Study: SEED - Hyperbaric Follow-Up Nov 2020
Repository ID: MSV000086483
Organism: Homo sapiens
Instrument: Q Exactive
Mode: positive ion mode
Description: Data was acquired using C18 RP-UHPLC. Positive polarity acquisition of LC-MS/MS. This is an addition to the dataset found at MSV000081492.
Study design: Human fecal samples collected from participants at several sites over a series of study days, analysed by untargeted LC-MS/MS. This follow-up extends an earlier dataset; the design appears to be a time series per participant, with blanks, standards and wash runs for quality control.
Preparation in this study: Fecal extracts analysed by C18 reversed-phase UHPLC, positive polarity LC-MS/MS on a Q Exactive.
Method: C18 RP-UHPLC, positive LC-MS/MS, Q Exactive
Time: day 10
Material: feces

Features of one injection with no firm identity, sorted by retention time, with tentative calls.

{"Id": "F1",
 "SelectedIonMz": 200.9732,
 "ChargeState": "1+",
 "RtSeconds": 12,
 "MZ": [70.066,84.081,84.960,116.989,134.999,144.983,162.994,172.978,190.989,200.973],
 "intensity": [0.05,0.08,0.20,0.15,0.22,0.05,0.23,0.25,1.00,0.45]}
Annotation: Probably not a sample metabolite as such: calcium adduct ion, CaC8H3NO3+. (p = 0.93)

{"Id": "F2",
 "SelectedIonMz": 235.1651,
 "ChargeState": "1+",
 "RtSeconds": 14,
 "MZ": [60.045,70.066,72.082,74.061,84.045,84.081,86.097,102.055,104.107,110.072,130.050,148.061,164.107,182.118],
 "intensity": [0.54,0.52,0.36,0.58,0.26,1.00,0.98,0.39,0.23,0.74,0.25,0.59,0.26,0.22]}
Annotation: Tentative composition C10H23N2O4+. This spectrum alone may not be enough to confirm it. (p = 0.78).
Annotated peaks: 60.045 C2H6NO+ | 70.066 C4H8N+ | 72.082 C4H10N+ | 74.061 C3H8NO+ | 84.045 C4H6NO+ | 84.081 C5H10N+ | 86.097 C5H12N+ | 102.055 C4H8NO2+ | 104.107 C5H14NO+ | 148.061 C5H10NO4+ (loss of C5H13N) | 164.107 C10H14NO+ (loss of H9NO3) | 182.118 C10H16NO2+ (loss of 2 H2O + NH3)

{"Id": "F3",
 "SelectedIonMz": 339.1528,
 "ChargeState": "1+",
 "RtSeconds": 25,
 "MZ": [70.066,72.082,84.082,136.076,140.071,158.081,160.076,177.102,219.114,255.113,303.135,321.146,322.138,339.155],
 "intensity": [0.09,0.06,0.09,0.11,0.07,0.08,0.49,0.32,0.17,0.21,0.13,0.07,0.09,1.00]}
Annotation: Fragments with one fitting formula: 158.081 C7H12NO3+, 140.071 C7H10NO2+, 136.076 C8H10NO+. Formula: undetermined. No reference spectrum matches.

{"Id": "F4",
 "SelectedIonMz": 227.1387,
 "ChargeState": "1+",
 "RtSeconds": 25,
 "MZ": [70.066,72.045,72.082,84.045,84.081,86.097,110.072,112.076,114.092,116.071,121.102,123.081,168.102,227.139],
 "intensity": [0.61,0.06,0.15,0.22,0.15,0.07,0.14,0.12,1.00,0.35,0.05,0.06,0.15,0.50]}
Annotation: C11H19N2O3+; most likely C11H18N2O3 as [M+H]+. No structure assigned. (p = 0.84).
Annotated peaks: 70.066 C4H8N+ | 72.045 C3H6NO+ | 72.082 C4H10N+ | 84.045 C4H6NO+ | 84.081 C5H10N+ | 86.097 C5H12N+ | 112.076 C6H10NO+ | 114.092 C6H12NO+ | 116.071 C5H10NO2+ | 121.102 C9H13+ | 123.081 C8H11O+ | 168.102 C9H14NO2+ (loss of C2H5NO) | 227.139 precursor

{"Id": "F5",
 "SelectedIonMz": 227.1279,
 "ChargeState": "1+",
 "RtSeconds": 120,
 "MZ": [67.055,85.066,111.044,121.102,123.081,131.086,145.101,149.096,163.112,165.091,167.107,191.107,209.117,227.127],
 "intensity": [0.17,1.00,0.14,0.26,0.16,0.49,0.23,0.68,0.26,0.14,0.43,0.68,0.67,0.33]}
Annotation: Mass differences fit H2O to 209.117, 2 H2O to 191.107, C2H4O2 to 167.107, CH2O2 + H2O to 163.112. Fragments with one fitting formula: 167.107 C10H15O2+, 149.096 C10H13O+, 123.081 C8H11O+, 121.102 C9H13+, 111.044 C6H7O2+. Formula: undetermined. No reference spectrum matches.

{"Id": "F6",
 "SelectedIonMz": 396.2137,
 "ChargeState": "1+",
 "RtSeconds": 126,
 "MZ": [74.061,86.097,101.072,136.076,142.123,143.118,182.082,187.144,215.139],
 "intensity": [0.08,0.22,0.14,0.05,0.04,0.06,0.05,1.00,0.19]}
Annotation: C19H30N3O6+; most likely C19H29N3O6 as [M+H]+. No structure assigned. Class: Polypeptides. (p = 0.99).
Structure candidates for C19H29N3O6 [M+H]+, most likely first: 0.27 Thr-Leu-Tyr, CC(C)CC(NC(=O)C(N)C(C)O)C(=O)NC(Cc1ccc(O)cc1)C(=O)O | 0.11 Thr-Ile-Tyr, CCC(C)C(NC(=O)C(N)C(C)O)C(=O)NC(Cc1ccc(O)cc1)C(=O)O | 0.62 other
Annotated peaks: 74.061 C3H8NO+ | 86.097 C5H12N+ | 101.072 C4H9N2O+ | 136.076 C8H10NO+ | 142.123 C8H16NO+ | 143.118 C7H15N2O+ | 182.082 C9H12NO3+ | 187.144 C9H19N2O2+ | 215.139 C10H19N2O3+

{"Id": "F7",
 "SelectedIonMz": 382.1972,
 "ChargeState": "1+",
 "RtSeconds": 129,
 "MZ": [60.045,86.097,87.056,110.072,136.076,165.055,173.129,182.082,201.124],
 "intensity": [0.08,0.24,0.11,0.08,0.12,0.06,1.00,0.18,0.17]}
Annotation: Tentatively Ser-Leu-Tyr, CC(C)CC(NC(=O)C(N)CO)C(=O)NC(Cc1ccc(O)cc1)C(=O)O or a related isomer (C18H27N3O6, [M+H]+). Class: Polypeptides. (p = 0.52).
Structure candidates for C18H27N3O6 [M+H]+, most likely first: 0.07 Ser-Ile-Tyr, CCC(C)C(NC(=O)C(N)CO)C(=O)NC(Cc1ccc(O)cc1)C(=O)O | 0.06 Ser-Leu-Tyr, CC(C)CC(NC(=O)C(N)CO)C(=O)NC(Cc1ccc(O)cc1)C(=O)O | 0.87 other
Annotated peaks: 60.045 C2H6NO+ | 86.097 C5H12N+ | 87.056 C3H7N2O+ | 110.072 C5H8N3+ | 136.076 C8H10NO+ | 165.055 C9H9O3+ | 173.129 C8H17N2O2+ | 182.082 C9H12NO3+ | 201.124 C9H17N2O3+

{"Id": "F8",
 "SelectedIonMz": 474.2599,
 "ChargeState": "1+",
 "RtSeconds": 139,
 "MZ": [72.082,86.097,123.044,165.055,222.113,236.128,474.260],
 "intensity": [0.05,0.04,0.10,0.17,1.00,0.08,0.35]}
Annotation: [M+H]+ of C25H35N3O6, probably Di-dihydrocaffeoyl spermidine, O=C(CCc1ccc(O)c(O)c1)NCCCCNCCCNC(=O)CCc1ccc(O)c(O)c1. Class: Phenols. (p = 0.82).
Structure candidates for C25H35N3O6 [M+H]+, most likely first: 0.82 Di-dihydrocaffeoyl spermidine, O=C(CCc1ccc(O)c(O)c1)NCCCCNCCCNC(=O)CCc1ccc(O)c(O)c1 | 0.06 NCCCCN(CCCNC(=O)CCc1ccc(O)c(O)c1)C(=O)CCc1ccc(O)c(O)c1 | 0.03 NCCCNCCCCN(C(=O)CCc1ccc(O)c(O)c1)C(=O)CCc1ccc(O)c(O)c1 | 0.03 NCCCN(CCCCNC(=O)CCc1ccc(O)c(O)c1)C(=O)CCc1ccc(O)c(O)c1 | 0.06 other
Annotated peaks: 72.082 C4H10N+ | 86.097 C5H12N+ | 123.044 C7H7O2+ (*Cc1ccc(O)c(O)c1) | 165.055 C9H9O3+ (*C(=O)CCc1ccc(O)c(O)c1) | 222.113 C12H16NO3+ (*CCCNC(=O)CCc1ccc(O)c(O)c1) | 236.128 C13H18NO3+ (*CCCCNC(=O)CCc1ccc(O)c(O)c1) | 474.260 precursor

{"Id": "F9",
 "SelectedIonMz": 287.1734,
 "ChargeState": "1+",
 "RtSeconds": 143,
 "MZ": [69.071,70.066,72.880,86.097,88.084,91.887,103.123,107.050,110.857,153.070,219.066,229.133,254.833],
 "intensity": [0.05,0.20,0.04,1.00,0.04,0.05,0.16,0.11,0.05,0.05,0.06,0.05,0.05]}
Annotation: Fragments with one fitting formula: 107.050 C7H7O+, 103.123 C5H15N2+, 86.097 C5H12N+. Formula: undetermined. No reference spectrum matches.

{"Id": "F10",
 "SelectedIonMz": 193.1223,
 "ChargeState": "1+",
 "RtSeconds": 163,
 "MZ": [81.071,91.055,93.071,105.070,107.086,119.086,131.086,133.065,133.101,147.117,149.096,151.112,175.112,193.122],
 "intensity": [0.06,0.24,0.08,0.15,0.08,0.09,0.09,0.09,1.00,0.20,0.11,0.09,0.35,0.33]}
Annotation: [M+H-H2O]+ of C12H18O3; probably Jasmonic acid, CCC=CCC1C(=O)CCC1CC(=O)O or a near isomer. (p = 0.79).
Structure candidates for C12H18O3 [M+H-H2O]+, most likely first: 0.45 Jasmonic acid, CCC=CCC1C(=O)CCC1CC(=O)O | 0.55 other
Annotated peaks: 81.071 C6H9+ | 91.055 C7H7+ | 93.071 C7H9+ | 105.070 C8H9+ (loss of C4H8O2) | 107.086 C8H11+ (loss of C4H6O2) | 119.086 C9H11+ (loss of C3H6O2) | 131.086 C10H11+ (loss of C2H6O2) | 133.065 C9H9O+ (loss of C3H8O) | 133.101 C10H13+ (loss of C2H4O2) | 147.117 C11H15+ (loss of CH2O2) | 149.096 C10H13O+ (loss of C2H4O) | 151.112 C10H15O+ (loss of C2H2O) | 175.112 C12H15O+ (loss of H2O) | 193.122 precursor

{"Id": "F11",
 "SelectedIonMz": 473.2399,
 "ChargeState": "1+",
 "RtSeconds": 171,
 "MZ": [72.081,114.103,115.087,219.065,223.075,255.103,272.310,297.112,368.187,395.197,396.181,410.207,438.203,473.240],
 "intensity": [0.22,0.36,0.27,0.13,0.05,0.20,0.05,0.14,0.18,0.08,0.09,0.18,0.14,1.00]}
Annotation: Mass differences fit H2O + NH3 to 438.203. Fragments with one fitting formula: 115.087 C5H11N2O+, 114.103 C5H12N3+. Formula: undetermined. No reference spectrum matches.

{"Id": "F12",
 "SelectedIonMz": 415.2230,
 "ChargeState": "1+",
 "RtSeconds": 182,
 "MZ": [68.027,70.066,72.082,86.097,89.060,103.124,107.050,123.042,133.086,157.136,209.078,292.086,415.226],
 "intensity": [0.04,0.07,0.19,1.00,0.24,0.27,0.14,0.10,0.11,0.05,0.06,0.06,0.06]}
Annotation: Fragments with one fitting formula: 133.086 C6H13O3+, 107.050 C7H7O+, 103.124 C5H15N2+, 89.060 C4H9O2+. Formula: undetermined. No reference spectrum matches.

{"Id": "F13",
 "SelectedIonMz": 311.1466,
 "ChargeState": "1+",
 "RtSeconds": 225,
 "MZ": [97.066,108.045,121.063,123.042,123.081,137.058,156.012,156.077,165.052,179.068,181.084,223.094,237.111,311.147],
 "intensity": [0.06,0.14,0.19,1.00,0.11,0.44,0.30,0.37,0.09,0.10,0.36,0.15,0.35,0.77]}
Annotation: Tentative composition C14H24NaO6+. This spectrum alone may not be enough to confirm it. (p = 0.59).
Annotated peaks: 97.066 C6H9O+ | 121.063 C6H10NaO+ | 123.042 C5H8NaO2+ | 123.081 C8H11O+ | 137.058 C6H10NaO2+ | 165.052 C7H10NaO3+ | 179.068 C8H12NaO3+ | 181.084 C8H14NaO3+ | 223.094 C10H16NaO4+ (loss of C4H8O2) | 237.111 C11H18NaO4+ (loss of C3H6O2) | 311.147 precursor

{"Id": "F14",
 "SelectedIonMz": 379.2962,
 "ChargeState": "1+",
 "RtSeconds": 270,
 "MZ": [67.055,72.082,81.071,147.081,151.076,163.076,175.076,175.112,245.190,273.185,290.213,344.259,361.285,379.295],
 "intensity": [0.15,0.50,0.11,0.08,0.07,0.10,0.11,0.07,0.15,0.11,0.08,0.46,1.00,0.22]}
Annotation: C22H39N2O3+; most likely C22H38N2O3 as [M+H]+. No structure assigned. (p = 0.89).
Annotated peaks: 67.055 C5H7+ | 72.082 C4H10N+ | 81.071 C6H9+ | 147.081 C10H11O+ | 151.076 C9H11O2+ | 163.076 C10H11O2+ | 175.076 C11H11O2+ | 175.112 C12H15O+ | 245.190 C17H25O+ | 290.213 C18H28NO2+ (loss of C4H11NO) | 344.259 C22H34NO2+ (loss of H2O + NH3) | 361.285 C22H37N2O2+ (loss of H2O) | 379.295 precursor

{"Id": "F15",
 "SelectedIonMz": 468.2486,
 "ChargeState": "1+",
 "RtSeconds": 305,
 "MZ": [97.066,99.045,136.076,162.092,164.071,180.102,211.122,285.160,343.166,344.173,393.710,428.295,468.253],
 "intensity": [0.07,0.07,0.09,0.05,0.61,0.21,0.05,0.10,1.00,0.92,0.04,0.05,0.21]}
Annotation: Fragments with one fitting formula: 136.076 C8H10NO+, 99.045 C5H7O2+. Formula candidates: C22H40NNaO6P+, score 0.19. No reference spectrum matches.

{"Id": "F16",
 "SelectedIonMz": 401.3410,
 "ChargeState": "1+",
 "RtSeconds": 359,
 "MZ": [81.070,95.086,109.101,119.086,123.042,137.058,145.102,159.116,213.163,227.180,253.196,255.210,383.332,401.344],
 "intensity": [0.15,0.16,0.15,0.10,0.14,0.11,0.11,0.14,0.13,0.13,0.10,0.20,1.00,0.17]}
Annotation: Tentative composition C27H45O2+. (p = 0.85).
Annotated peaks: 81.070 C6H9+ | 95.086 C7H11+ | 109.101 C8H13+ | 119.086 C9H11+ | 145.102 C11H13+ | 159.116 C12H15+ | 213.163 C16H21+ | 227.180 C17H23+ | 255.210 C19H27+ | 383.332 C27H43O+ (loss of H2O) | 401.344 precursor

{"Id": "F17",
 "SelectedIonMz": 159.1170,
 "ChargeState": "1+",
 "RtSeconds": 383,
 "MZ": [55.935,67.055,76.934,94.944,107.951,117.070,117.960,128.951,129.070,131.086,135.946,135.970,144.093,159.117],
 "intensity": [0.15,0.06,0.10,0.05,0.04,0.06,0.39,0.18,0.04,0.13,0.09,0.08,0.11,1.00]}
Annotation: Tentative composition C12H15+. This spectrum alone may not be enough to confirm it.

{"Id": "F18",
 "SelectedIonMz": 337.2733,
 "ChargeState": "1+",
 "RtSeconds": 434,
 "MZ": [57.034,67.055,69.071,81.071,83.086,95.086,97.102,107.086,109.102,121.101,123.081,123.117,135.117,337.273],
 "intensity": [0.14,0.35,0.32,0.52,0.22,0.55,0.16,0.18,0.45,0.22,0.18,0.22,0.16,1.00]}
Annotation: Tentatively the lipid MG 18:2 (C21H38O4, [M+H-H2O]+). (p = 0.69).
Annotated peaks: 57.034 C3H5O+ | 67.055 C5H7+ | 69.071 C5H9+ | 81.071 C6H9+ | 83.086 C6H11+ | 95.086 C7H11+ | 97.102 C7H13+ | 107.086 C8H11+ | 109.102 C8H13+ | 121.101 C9H13+ | 123.081 C8H11O+ | 123.117 C9H15+ | 135.117 C10H15+ | 337.273 precursor
